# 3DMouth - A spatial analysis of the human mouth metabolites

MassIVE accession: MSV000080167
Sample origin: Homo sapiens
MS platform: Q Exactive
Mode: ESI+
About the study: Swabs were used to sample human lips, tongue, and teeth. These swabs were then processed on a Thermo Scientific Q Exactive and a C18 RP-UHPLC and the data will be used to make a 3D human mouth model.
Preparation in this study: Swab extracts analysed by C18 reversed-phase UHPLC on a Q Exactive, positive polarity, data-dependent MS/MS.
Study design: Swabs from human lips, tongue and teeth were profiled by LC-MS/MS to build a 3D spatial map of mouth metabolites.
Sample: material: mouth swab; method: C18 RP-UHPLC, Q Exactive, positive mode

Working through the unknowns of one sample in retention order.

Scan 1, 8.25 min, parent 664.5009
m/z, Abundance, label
81.0705, 19, C6H9+
83.0861, 5, C6H11+
89.0602, 9, 
95.0860, 19, C7H11+
103.0757, 48, C5H11O2+
109.1015, 9, C8H13+
133.0859, 5, 
147.1015, 14, C7H15O3+
155.0702, 8, 
307.2629, 100, C20H35O2+
308.2662, 26, 
309.2777, 8, C20H37O2+
365.1697, 4, 
664.4999, 6, precursor
Result: Tentative composition C35H70NO10+. Confidence 0.55.
Ranked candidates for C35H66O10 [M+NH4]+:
  CCCCCC=CCC=CCCCCCCCC(=O)OCCOCCOCCOCCOCCOCCOCCOCCOC (in silico), p=14%
  not listed, p=86%

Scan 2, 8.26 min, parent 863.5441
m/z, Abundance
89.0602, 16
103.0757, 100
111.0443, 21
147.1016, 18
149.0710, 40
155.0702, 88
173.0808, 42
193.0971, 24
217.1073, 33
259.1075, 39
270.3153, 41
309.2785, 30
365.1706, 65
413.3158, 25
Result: Fragments with one fitting formula: 89.0602 C4H9O2+.

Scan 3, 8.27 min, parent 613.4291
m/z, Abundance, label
85.0775, 1, 
89.0602, 5, 
91.0579, 2, 
95.0163, 2, 
103.0757, 22, C5H11O2+
130.1591, 1, 
133.0860, 2, 
147.0490, 2, 
147.1015, 4, C7H15O3+
155.0724, 2, 
270.3159, 1, 
309.2787, 2, 
331.1726, 2, 
613.4286, 100, precursor
Result: Ion C32H62NaO9+, likely [M+Na]+ of C32H62O9; structure open. Confidence 0.75.

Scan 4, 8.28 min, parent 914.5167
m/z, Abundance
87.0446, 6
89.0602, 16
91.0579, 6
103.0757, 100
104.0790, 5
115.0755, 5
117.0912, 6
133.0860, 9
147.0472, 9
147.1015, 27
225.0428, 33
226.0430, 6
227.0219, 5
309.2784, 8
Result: Fragments with one fitting formula: 89.0602 C4H9O2+, 87.0446 C4H7O2+.

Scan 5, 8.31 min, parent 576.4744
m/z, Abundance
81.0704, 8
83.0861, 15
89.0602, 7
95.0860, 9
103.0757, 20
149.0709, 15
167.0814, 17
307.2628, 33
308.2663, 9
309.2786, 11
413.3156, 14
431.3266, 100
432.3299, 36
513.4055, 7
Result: Fragments with one fitting formula: 95.0860 C7H11+, 89.0602 C4H9O2+, 83.0861 C6H11+, 81.0704 C6H9+.

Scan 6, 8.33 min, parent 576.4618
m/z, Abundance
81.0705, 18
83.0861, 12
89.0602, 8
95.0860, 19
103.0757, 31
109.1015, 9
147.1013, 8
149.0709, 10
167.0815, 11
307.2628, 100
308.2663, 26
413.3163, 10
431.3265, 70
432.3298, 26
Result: Fragments with one fitting formula: 109.1015 C8H13+, 95.0860 C7H11+, 89.0602 C4H9O2+, 83.0861 C6H11+, 81.0705 C6H9+.

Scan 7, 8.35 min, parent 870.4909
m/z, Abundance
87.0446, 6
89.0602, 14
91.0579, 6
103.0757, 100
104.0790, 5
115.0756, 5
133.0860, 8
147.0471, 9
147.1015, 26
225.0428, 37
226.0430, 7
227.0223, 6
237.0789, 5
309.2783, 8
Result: Fragments with one fitting formula: 89.0602 C4H9O2+, 87.0446 C4H7O2+.

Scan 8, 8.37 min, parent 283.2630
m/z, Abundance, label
81.0705, 79, C6H9+
83.0861, 100, C6H11+
85.1017, 55, C6H13+
93.0704, 52, C7H9+
95.0860, 90, C7H11+
97.0653, 49, C6H9O+
97.1016, 98, C7H13+
107.0858, 55, C8H11+
109.1014, 57, C8H13+
121.1013, 67, C9H13+
135.1169, 77, C10H15+
149.1324, 65, C11H17+
186.2216, 62, 
247.2417, 67, C18H31+ loss of 2 H2O
Result: The ion is C18H35O2+. A better scan would help confirm this. Confidence 0.97.

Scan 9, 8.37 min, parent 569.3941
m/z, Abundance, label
89.0603, 1, 
95.0163, 1, 
103.0757, 4, C5H11O2+
133.0861, 1, 
147.0471, 1, 
147.1012, 1, C7H15O3+
157.0836, 2, C6H14NaO3+
409.3188, 4, C25H42N2NaO+
410.3210, 1, 
453.3084, 12, C26H42N2NaO3+
454.3114, 4, 
569.3942, 100, precursor
Result: Tentative composition C32H54N2NaO5+. Another ion of the same compound would help confirm this. Confidence 0.82.

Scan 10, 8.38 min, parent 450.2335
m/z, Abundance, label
83.0497, 4, C5H7O+
111.0443, 11, C6H7O2+
127.0754, 4, 
129.0548, 4, 
155.0703, 100, 
156.0736, 11, 
173.0809, 22, 
217.1069, 19, C10H17O5+
261.1337, 3, 
389.1804, 10, C18H29O9+ loss of C2H7NO
433.2068, 75, C20H33O10+ loss of NH3
434.2099, 21, 
Result: [M+NH4]+ of C20H32O10, probably 1,4,7,14,17,20-hexaoxacyclohexacosane-8,13,21,26-tetrone, O=C1CCCCC(=O)OCCOCCOC(=O)CCCCC(=O)OCCOCCO1. Likely class: Carboxylic acids and derivatives. Confidence 0.74.
Ranked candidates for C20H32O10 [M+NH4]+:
  1,4,7,14,17,20-hexaoxacyclohexacosane-8,13,21,26-tetrone, O=C1CCCCC(=O)OCCOCCOC(=O)CCCCC(=O)OCCOCCO1, p=74%
  not listed, p=26%

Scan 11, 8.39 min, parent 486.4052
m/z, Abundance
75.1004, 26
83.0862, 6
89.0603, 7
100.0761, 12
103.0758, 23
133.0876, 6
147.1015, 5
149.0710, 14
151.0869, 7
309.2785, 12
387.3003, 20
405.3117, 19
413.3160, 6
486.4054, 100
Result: Fragments with one fitting formula: 89.0603 C4H9O2+, 83.0862 C6H11+.

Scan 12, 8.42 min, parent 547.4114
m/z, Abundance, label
83.0861, 15, C6H11+
97.1016, 11, C7H13+
149.0709, 56, C8H9N2O+
167.0815, 39, C8H11N2O2+
175.0502, 18, C9H7N2O2+
207.1127, 33, C11H15N2O2+
245.1282, 9, C14H17N2O2+
323.2942, 31, C21H39O2+
413.3160, 43, C26H41N2O2+
414.3192, 14, 
431.3265, 100, C26H43N2O3+
432.3296, 25, 
471.3579, 43, C29H47N2O3+ loss of C3H8O2
472.3610, 17, 
Result: Tentative composition C32H55N2O5+. Confidence 0.85.

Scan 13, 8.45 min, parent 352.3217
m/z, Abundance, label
81.0705, 4, C6H9+
83.0861, 5, C6H11+
88.0762, 100, C4H10NO+
89.0794, 4, 
95.0164, 7, 
95.0860, 5, C7H11+
97.1017, 5, C7H13+
103.0757, 7, C5H11O2+
109.1015, 3, 
114.0552, 7, C5H8NO2+
352.3207, 73, precursor
Result: Tentatively 1-morpholin-4-yloctadec-9-en-1-one, CCCCCCCCC=CCCCCCCCC(=O)N1CCOCC1 or a related isomer (C22H41NO2, [M+H]+). Confidence 0.53.
Ranked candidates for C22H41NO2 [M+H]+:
  1-morpholin-4-yloctadec-9-en-1-one, CCCCCCCCC=CCCCCCCCC(=O)N1CCOCC1, p=53%
  not listed, p=47%

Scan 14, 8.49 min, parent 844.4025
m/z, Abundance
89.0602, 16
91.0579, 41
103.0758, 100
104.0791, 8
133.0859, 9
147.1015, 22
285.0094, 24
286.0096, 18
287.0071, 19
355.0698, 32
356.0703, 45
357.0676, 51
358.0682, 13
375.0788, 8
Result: Fragments with one fitting formula: 89.0602 C4H9O2+.

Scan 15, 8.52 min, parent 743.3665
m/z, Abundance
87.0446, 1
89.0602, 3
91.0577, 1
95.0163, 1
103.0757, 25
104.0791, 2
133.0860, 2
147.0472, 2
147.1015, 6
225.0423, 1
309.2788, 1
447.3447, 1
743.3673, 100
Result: Tentative formulas, best first: C37H59O13S+ (91% of fragment height). Fragments with one fitting formula: 89.0602 C4H9O2+.

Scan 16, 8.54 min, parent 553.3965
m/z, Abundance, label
103.0757, 14, C5H11O2+
147.1014, 3, 
409.3184, 20, C25H42N2NaO+
410.3218, 7, 
453.3084, 80, C26H42N2NaO3+
454.3116, 28, 
455.3153, 3, 
553.3973, 100, precursor
Result: Ion C32H54N2NaO4+, likely [M+Na]+ of C32H54N2O4; structure open. Another ion of the same compound would help confirm this. Confidence 0.84.

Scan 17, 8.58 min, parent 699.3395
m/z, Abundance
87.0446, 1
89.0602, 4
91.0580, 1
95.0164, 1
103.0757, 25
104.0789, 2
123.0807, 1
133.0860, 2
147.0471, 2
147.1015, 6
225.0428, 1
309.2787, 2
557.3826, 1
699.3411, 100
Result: Tentative formulas, best first: C40H51N4O3S2+ (95% of fragment height). Fragments with one fitting formula: 89.0602 C4H9O2+, 87.0446 C4H7O2+.

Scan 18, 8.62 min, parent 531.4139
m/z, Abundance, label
83.0861, 15, C6H11+
97.1016, 6, C7H13+
123.0918, 7, C7H11N2+
149.0709, 25, C8H9N2O+
167.0815, 40, C8H11N2O2+
175.0501, 8, C9H7N2O2+
245.1281, 4, C14H17N2O2+
387.3368, 7, C25H43N2O+
413.3160, 20, C26H41N2O2+
414.3192, 7, 
431.3266, 100, C26H43N2O3+
432.3298, 34, 
486.4051, 7, 
487.4090, 4, 
Result: Ion C32H55N2O4+, likely [M+H]+ of C32H54N2O4; structure open. Confidence 0.89.

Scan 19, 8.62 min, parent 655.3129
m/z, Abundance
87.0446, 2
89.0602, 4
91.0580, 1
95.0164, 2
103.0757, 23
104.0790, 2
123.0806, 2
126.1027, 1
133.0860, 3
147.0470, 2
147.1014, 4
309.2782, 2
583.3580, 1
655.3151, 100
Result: Fragments with one fitting formula: 89.0602 C4H9O2+, 87.0446 C4H7O2+.

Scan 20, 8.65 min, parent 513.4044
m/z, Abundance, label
83.0861, 26, C6H11+
97.1016, 9, C7H13+
103.0757, 64, C5H11O2+
123.0918, 11, C7H11N2+
147.0487, 7, 
147.1015, 9, C7H15O3+
149.0709, 42, C8H9N2O+
167.0814, 54, C8H11N2O2+
175.0501, 12, C9H7N2O2+
299.0612, 19, 
413.3162, 26, C26H41N2O2+
414.3192, 9, 
431.3266, 100, C26H43N2O3+ loss of C6H10
432.3298, 36, 
Result: Tentative composition C32H53N2O3+. Confidence 0.60.

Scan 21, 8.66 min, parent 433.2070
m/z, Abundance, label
83.0497, 8, C5H7O+
111.0443, 16, C6H7O2+
127.0754, 5, C7H11O2+
129.0546, 4, 
155.0701, 100, 
156.0735, 10, 
173.0808, 21, 
217.1068, 15, C10H17O5+
389.1802, 8, C18H29O9+ loss of C2H4O
433.2066, 33, precursor
Result: Tentatively 1,4,7,14,17,20-hexaoxacyclohexacosane-8,13,21,26-tetrone, O=C1CCCCC(=O)OCCOCCOC(=O)CCCCC(=O)OCCOCCO1 (C20H32O10, [M+H]+). Confidence 0.67.
Ranked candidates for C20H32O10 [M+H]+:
  1,4,7,14,17,20-hexaoxacyclohexacosane-8,13,21,26-tetrone, O=C1CCCCC(=O)OCCOCCOC(=O)CCCCC(=O)OCCOCCO1, p=67%
  not listed, p=33%

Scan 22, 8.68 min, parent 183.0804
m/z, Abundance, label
95.0496, 5, C6H7O+ loss of C7H4
105.0338, 100, C7H5O+ benzoyl
106.0371, 8, 
113.9639, 13, 
114.9565, 4, 
116.9721, 6, 
117.9800, 10, 
131.9743, 6, 
155.9746, 4, 
183.0804, 20, precursor
Result: [M+H]+ of C13H10O, probably Benzophenone, O=C(c1ccccc1)c1ccccc1. Confidence 0.78.
Ranked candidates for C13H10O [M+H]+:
  Benzophenone, O=C(c1ccccc1)c1ccccc1, p=78%
  not listed, p=22%

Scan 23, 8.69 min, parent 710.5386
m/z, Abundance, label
89.0602, 7, 
91.0579, 21, 
103.0757, 46, C5H11O2+
133.0859, 4, 
147.1015, 13, C7H15O3+
285.0094, 20, 
286.0095, 6, 
309.2785, 100, C20H37O2+
310.2818, 24, 
355.0696, 42, 
356.0701, 19, 
357.0678, 9, 
373.0802, 6, 
710.5403, 5, precursor
Result: Tentative composition C37H76NO11+. Confidence 0.74.
Ranked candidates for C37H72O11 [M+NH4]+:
  CCCCCCCCC=CCCCCCCCC(=O)OCCOCCOCCOCCOCCOCCOCCOCCOCCOC (in silico), p=13%
  not listed, p=87%

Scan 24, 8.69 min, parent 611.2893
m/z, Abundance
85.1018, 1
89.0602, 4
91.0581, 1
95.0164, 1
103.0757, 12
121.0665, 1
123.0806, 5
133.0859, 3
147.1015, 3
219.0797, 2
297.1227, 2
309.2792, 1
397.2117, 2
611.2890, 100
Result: Fragments with one fitting formula: 89.0602 C4H9O2+, 85.1018 C6H13+.

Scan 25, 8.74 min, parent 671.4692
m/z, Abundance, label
89.0602, 4, 
91.0578, 2, 
95.0163, 3, 
103.0757, 23, C5H11O2+
104.0803, 1, 
133.0859, 3, 
147.0472, 3, 
147.1015, 5, C7H15O3+
225.0459, 2, 
281.2492, 1, C18H33O2+
299.0627, 1, 
309.2785, 2, 
389.2138, 2, C17H34NaO8+
671.4693, 100, precursor
Result: Tentative composition C35H68NaO10+. Confidence 0.59.
Ranked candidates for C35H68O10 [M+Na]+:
  CCCCCCCCC=CCCCCCCCC(=O)OCCOCCOCCOCCOCCOCCOCCOCCOC (in silico), p=15%
  not listed, p=85%

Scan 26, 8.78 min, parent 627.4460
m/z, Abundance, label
89.0602, 3, 
91.0578, 2, 
95.0174, 2, 
103.0757, 19, C5H11O2+
104.0792, 1, 
133.0858, 2, 
145.0699, 1, 
147.0471, 2, 
147.1014, 4, C7H15O3+
225.0463, 1, 
299.0663, 1, 
345.1880, 1, C15H30NaO7+
359.0275, 1, 
627.4438, 100, precursor
Result: Tentative composition C33H64NaO9+. Confidence 0.75.
Ranked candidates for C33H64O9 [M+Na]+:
  CCCCCCCCC=CCCCCCCCC(=O)OCCOCCOCCOCCOCCOCCOCCOC (in silico), p=15%
  not listed, p=85%

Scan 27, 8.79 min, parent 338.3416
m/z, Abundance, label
81.0704, 10, C6H9+
83.0861, 14, C6H11+
85.1026, 6, C6H13+
95.0859, 11, C7H11+
97.1015, 10, C7H13+
103.0757, 16, 
109.1016, 8, C8H13+
121.1014, 6, C9H13+
142.1228, 7, C8H16NO+
149.1343, 5, 
156.1381, 6, C9H18NO+
170.1541, 6, C10H20NO+
181.0738, 6, 
338.3414, 100, precursor
Result: Ion C22H44NO+, likely [M+H]+ of C22H43NO; structure open. Confidence 0.90.

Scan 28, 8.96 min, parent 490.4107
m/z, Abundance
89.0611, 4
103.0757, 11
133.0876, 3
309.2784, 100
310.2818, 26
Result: Tentative composition C27H56NO6+. Some main peaks are unassigned, so the spectrum may be mixed.

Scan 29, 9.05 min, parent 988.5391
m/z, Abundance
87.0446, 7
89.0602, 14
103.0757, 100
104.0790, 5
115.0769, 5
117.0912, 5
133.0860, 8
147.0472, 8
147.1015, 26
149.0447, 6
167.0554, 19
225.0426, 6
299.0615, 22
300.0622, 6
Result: Fragments with one fitting formula: 89.0602 C4H9O2+, 87.0446 C4H7O2+.
